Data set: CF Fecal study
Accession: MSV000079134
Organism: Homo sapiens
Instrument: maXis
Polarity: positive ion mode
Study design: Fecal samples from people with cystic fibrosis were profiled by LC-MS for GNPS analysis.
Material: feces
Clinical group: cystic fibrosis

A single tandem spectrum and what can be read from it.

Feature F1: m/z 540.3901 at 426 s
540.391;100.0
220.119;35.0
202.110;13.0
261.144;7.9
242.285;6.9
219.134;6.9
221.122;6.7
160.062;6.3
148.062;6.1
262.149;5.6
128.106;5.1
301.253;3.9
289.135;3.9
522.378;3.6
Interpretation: Mass differences fit H2O to 522.378. Fragments with one fitting formula: 160.062 C7H6N5+, 148.062 C6H6N5+.
